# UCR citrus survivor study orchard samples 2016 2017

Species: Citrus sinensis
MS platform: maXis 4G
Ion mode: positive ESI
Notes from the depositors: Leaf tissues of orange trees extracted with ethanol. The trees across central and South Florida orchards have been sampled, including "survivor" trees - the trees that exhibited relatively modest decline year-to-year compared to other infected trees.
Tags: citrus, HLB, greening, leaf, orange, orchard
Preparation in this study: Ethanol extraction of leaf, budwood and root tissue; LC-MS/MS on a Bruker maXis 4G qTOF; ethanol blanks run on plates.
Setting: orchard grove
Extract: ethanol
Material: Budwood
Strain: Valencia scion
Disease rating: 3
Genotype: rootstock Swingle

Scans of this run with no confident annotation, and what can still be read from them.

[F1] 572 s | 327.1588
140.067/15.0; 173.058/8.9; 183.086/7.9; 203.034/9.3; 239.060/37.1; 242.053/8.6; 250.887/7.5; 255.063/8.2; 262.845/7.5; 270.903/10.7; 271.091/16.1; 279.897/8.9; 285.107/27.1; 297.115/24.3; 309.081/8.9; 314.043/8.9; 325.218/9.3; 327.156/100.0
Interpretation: Tentative composition C20H23O4+.

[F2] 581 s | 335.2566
81.070/10.7 "C6H9+"; 123.115/10.1 "C9H15+"; 133.100/19.5 "C10H13+"; 137.094/13.5; 145.098/12.9; 149.133/11.3; 151.074/8.8 "C9H11O2+"; 161.134/9.4; 253.179/9.7 "C15H25O3+"; 261.256/11.3 "C19H33+"; 279.205/9.1; 289.254/15.7; 291.273/10.1; 294.074/11.6; 317.248/100.0 "C21H33O2+"; 324.103/9.4; 325.151/9.1; 335.257/81.4
Interpretation: Tentative composition C21H35O3+. Estimated probability 0.84.

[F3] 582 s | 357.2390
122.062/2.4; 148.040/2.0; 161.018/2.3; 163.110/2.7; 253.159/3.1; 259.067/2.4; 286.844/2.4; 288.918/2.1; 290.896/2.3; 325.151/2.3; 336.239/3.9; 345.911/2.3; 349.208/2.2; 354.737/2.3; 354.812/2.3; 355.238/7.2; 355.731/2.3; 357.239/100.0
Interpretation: Composition C21H34NaO3+; not identified further. Another ion of the same compound would help confirm this.

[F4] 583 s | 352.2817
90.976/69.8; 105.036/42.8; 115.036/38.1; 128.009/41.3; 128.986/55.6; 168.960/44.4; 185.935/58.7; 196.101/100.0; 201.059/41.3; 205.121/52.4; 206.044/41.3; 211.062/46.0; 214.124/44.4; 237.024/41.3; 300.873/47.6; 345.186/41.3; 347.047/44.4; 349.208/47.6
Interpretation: Tentative composition C21H38NO3+. This scan alone may not settle the call. Much of the strong signal is not assigned to this ion.

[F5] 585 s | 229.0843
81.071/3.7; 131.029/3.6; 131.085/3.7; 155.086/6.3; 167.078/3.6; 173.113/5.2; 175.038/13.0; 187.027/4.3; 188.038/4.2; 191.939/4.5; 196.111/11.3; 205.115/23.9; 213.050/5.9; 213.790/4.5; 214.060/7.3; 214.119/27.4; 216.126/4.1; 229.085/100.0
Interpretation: Composition C14H13O3+; not identified further. This scan alone may not settle the call.

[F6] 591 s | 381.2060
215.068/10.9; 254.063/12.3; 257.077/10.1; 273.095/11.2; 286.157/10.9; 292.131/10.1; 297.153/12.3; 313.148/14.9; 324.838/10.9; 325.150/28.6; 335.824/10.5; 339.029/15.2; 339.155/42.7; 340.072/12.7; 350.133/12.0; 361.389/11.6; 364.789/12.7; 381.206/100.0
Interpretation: Tentative composition C24H29O4+. This scan alone may not settle the call. Much of the strong signal is not assigned to this ion.

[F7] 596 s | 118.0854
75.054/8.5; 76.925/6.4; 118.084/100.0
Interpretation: Tentative composition C5H12NO2+. This scan alone may not settle the call.

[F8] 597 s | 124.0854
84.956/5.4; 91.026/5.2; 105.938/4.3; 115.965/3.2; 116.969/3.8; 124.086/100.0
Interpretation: Likely inorganic or metal-containing ion. This scan alone may not settle the call. Estimated probability 0.66.
